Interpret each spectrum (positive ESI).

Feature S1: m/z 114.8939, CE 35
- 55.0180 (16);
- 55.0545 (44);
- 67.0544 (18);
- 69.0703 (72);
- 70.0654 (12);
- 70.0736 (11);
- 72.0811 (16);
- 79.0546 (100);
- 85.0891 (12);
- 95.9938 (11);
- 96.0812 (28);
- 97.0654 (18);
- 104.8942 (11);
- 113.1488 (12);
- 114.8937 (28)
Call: No annotation. Retention 1227 s.

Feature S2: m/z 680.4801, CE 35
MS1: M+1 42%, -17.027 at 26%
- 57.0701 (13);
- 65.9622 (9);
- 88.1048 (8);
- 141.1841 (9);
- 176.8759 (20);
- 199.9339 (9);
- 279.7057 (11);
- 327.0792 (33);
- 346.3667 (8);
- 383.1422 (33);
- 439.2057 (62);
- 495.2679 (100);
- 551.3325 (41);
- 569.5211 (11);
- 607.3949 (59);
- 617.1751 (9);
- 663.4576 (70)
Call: Likely Tris(2,4-di-tert-butylphenyl)phosphate, CC(C)(C)c1ccc(OP(=O)(Oc2ccc(C(C)(C)C)cc2C(C)(C)C)Oc2ccc(C(C)(C)C)cc2C(C)(C)C)c(C(C)(C)C)c1 (C42H63O4P, [M+NH4]+). Class: Organic phosphoric acids and derivatives. Retention 1227 s.
Structure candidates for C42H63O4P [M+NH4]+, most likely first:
- Tris(2,4-di-tert-butylphenyl)phosphate, CC(C)(C)c1ccc(OP(=O)(Oc2ccc(C(C)(C)C)cc2C(C)(C)C)Oc2ccc(C(C)(C)C)cc2C(C)(C)C)c(C(C)(C)C)c1: 0.82
- not listed: 0.18

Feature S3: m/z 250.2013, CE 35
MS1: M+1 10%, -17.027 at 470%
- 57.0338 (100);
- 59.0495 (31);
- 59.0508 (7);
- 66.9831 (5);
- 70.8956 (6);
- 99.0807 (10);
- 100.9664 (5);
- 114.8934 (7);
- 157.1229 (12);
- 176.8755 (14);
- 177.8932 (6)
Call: Tentative composition C12H28NO4+. Retention 1227 s.
Structure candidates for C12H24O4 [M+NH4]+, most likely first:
- C=CCOCC(C)OCC(C)OCC(C)O: 0.31
- 2-[2-(2-prop-2-enoxypropoxy)propoxy]propan-1-ol, C=CCOC(C)COC(C)COC(C)CO: 0.05
- not listed: 0.64

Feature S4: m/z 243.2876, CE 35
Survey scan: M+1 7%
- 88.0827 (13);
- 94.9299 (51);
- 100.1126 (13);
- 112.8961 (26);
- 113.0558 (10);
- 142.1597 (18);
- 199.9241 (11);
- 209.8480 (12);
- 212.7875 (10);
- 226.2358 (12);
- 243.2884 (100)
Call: Ion formula C16H36N+; adduct and structure open. The selected precursor is its M+1 isotope peak. Retention 1227 s.

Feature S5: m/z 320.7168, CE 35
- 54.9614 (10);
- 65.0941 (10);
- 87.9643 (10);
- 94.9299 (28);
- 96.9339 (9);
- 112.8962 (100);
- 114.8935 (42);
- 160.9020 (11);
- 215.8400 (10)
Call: Likely inorganic or metal-containing ion. A better scan would help confirm this. Retention 1227 s.

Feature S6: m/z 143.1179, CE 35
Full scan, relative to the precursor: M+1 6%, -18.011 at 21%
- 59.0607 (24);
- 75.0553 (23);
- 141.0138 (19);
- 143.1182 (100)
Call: Likely formula C7H14N2O ([M+H]+, ion C7H15N2O+). Retention 1227 s.
Structure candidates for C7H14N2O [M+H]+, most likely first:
- N-methyl-N-[(E)-3-methylbutylideneamino]formamide, CC(C)CC=NN(C)C=O: 0.14
- N'-(3-methylbut-2-enoxy)ethanimidamide, CC(C)=CCON=C(C)N: 0.04
- not listed: 0.82

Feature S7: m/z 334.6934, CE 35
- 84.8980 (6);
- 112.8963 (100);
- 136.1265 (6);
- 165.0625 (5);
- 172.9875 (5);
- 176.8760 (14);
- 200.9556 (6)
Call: Likely inorganic or metal-containing ion. Retention 1227 s.

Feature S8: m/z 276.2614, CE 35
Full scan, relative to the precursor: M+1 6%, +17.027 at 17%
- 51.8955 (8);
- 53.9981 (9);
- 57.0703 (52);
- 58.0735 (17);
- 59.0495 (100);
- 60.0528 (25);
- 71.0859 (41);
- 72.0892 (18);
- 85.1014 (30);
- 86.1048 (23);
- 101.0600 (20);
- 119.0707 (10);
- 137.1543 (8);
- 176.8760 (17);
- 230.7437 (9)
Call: Likely formula C16H34O3 ([M+H]+, ion C16H35O3+). The selected precursor is its M+1 isotope peak. Retention 1228 s.

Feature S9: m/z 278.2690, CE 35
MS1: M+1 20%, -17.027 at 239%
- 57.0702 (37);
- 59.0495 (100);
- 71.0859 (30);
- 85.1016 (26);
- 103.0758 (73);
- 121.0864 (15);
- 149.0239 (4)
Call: [M+NH4]+ of C15H32O3; a weak lead is 1-[2-(2-methoxyethoxy)ethoxy]decane, CCCCCCCCCCOCCOCCOC or something close to it. Class: Organooxygen compounds. Retention 1229 s.
Structure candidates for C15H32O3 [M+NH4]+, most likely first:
- 1-[2-(2-methoxyethoxy)ethoxy]decane, CCCCCCCCCCOCCOCCOC: 0.52
- 2-(1-decoxypropan-2-yloxy)ethanol, CCCCCCCCCCOCC(C)OCCO: 0.04
- not listed: 0.44

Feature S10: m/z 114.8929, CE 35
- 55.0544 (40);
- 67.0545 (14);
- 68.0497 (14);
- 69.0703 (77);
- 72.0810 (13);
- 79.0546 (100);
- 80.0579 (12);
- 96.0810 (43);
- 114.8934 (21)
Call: No annotation. The spectrum may be mixed. Retention 1229 s.

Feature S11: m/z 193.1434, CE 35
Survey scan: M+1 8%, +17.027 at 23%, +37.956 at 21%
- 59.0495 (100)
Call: Tentative composition C9H21O4+. Retention 1229 s.

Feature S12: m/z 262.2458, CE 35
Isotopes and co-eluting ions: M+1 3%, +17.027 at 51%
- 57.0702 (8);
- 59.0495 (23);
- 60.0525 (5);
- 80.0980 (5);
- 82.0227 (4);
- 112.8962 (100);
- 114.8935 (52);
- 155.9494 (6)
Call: Ion formula C15H33O3+; adduct and structure open. The selected precursor is its M+1 isotope peak. Retention 1229 s.

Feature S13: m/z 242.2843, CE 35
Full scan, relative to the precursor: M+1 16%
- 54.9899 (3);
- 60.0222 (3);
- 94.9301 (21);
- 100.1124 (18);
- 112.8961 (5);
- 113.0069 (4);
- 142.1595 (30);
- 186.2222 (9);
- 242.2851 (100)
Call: Likely Tetrabutylammonium, CCCC[N+](CCCC)(CCCC)CCCC (C16H36N, [M]+). Class: Organonitrogen compounds. Retention 1230 s.
Structure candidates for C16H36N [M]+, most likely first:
- Tetrabutylammonium, CCCC[N+](CCCC)(CCCC)CCCC: 0.87
- not listed: 0.13

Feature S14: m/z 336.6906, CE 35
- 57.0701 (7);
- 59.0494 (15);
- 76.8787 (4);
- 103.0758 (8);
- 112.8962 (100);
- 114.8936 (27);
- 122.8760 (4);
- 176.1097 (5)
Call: Likely inorganic or metal-containing ion. Retention 1230 s.

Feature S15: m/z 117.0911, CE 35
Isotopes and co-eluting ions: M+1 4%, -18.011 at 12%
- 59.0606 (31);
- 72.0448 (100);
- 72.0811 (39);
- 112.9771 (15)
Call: Likely formula C6H12O2 ([M+H]+, ion C6H13O2+). Much of the strong signal is not assigned to this ion. Retention 1230 s.

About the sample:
Species: Vibrio cholerae
Instrument: Thermo Fusion Orbitrap
Material: bacterial cells
Strain: N16961 background
Method: hilic pos
Sample: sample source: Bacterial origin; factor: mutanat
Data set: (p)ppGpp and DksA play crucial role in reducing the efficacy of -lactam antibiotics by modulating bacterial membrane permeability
